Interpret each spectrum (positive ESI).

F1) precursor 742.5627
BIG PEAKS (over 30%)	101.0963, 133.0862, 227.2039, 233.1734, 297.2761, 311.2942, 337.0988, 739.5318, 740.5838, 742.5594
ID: Unknown. It comes off at 8.2 min.

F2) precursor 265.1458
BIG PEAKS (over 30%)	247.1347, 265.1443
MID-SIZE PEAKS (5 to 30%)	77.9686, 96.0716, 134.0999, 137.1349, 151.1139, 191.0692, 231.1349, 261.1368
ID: Ion C15H21O4+, likely [M+H]+ of C15H20O4; structure open. It comes off at 5.7 min.

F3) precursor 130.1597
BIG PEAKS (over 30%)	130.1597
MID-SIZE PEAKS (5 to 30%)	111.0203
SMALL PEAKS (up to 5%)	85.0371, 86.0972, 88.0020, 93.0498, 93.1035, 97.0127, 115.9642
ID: Tentative composition C8H20N+. It comes off at 9.3 min.

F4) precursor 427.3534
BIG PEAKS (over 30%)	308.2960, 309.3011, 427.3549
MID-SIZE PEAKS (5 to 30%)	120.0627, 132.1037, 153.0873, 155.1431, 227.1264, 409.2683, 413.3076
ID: Tentative composition C24H47N2O4+. It comes off at 6.0 min.
Peak formulas, by exact mass: 132.1037 C6H14NO2+; 153.0873 C4H13N2O4+; 155.1431 C10H19O+; 308.2960 C20H38NO+; 427.3549 C24H47N2O4+ (precursor)
Ranked candidates for C24H46N2O4 [M+H]+: CCCCCCCCC=CCCCCCCCC(=O)NCCN(CCO)CC(=O)O: 45%; other: 55%

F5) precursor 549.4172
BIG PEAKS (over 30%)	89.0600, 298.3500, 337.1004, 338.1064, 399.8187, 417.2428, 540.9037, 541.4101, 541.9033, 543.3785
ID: Low-mass fragments fit 89.0600 C4H9O2+. Commonly read as 89.0600 (polyethylene glycol unit), though other structures fit. It comes off at 8.4 min.

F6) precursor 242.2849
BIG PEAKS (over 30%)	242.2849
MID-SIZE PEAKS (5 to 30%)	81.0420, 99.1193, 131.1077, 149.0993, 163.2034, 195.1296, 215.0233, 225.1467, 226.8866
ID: Tentative composition C16H36N+. It comes off at 6.0 min.

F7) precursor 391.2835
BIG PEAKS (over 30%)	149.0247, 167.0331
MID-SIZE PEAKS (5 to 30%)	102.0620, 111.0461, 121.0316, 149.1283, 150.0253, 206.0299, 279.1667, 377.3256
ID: Tentative composition C24H39O4+. Much of the strong signal is not assigned to this ion. It comes off at 8.4 min.

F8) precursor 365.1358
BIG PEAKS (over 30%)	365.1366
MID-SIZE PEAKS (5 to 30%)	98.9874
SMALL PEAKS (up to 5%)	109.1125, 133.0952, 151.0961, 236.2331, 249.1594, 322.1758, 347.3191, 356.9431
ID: Tentative composition C20H22NaO5+. Another ion of the same compound would help confirm this. It comes off at 9.0 min.

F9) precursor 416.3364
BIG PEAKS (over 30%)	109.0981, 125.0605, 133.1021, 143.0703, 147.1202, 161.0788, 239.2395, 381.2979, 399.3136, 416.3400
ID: Neutral losses: NH3 to 399.3136, H2O + NH3 to 381.2979. It comes off at 7.8 min.

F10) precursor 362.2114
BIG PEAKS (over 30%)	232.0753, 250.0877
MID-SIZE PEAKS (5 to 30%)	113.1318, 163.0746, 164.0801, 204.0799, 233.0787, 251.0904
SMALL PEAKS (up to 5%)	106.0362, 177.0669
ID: Tentative composition C24H28NO2+. Another ion of the same compound would help confirm this. It comes off at 7.3 min.
Peak formulas, by exact mass: 113.1318 C8H17+; 232.0753 C16H10NO+; 250.0877 C16H12NO2+

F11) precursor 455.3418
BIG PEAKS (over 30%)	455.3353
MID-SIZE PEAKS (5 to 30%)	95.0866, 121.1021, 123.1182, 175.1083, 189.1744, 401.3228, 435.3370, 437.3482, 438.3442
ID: Neutral losses: HF to 435.3370. Low-mass fragments fit 123.1182 C9H15+, 95.0866 C7H11+. It comes off at 7.7 min.

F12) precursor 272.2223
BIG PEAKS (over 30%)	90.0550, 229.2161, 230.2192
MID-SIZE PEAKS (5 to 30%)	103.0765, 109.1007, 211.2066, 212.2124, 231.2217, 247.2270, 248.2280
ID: Tentative composition C15H30NO3+. It comes off at 7.0 min.
Peak formulas, by exact mass: 90.0550 C3H8NO2+; 103.0765 C5H11O2+; 109.1007 C8H13+; 211.2066 C14H27O+; 229.2161 C14H29O2+
Ranked candidates for C15H29NO3 [M+H]+: 2-(dodecanoylamino)propanoic acid, CCCCCCCCCCCC(=O)NC(C)C(=O)O: 21%; N-Dodecanoyl-N-methylglycine, CCCCCCCCCCCC(=O)N(C)CC(=O)O: 6%; other: 73%

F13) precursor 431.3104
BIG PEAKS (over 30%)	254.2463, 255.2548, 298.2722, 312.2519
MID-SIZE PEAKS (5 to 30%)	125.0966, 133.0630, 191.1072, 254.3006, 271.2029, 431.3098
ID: Not annotated. It comes off at 5.1 min.

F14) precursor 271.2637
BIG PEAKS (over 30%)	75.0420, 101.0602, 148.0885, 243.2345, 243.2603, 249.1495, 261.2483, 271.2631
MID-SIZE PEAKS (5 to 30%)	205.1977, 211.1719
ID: Tentative composition C17H35O2+. A better scan would help confirm this. It comes off at 8.6 min.

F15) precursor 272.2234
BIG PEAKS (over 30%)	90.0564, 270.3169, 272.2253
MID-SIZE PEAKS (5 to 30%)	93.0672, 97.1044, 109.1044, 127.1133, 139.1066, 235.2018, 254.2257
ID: Ion C15H30NO3+, likely [M+H]+ of C15H29NO3; structure open. It comes off at 6.0 min.

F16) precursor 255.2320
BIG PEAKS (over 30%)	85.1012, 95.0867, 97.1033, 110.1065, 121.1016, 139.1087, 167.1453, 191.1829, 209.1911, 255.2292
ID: Neutral losses: C2H6O to 209.1911. Low-mass fragments fit 97.1033 C7H13+, 95.0867 C7H11+, 85.1012 C6H13+. Ranked ion formulas (unconfirmed): C16H31O2+ 0.24. It comes off at 7.8 min.

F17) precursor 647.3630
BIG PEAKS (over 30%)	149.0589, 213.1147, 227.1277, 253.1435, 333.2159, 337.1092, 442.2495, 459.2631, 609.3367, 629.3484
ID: No annotation. It comes off at 5.1 min.

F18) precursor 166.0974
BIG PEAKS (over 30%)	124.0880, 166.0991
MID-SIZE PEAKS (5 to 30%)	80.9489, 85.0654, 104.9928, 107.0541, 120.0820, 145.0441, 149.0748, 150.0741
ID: Tentative composition C8H12N3O+. A better scan would help confirm this. It comes off at 9.8 min.

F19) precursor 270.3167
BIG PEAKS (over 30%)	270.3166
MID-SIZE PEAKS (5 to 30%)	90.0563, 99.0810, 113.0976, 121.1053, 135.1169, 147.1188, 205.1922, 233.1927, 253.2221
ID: Unknown. It comes off at 6.0 min.

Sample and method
Source: Homo sapiens
MS platform: maXis
Study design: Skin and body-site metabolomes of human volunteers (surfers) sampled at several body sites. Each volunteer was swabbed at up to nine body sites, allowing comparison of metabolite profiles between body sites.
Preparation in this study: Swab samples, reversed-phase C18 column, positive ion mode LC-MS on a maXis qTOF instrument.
Method: C18 column, positive mode, maXis
Material: swab, ear
Data set: Surferbiome Morocco
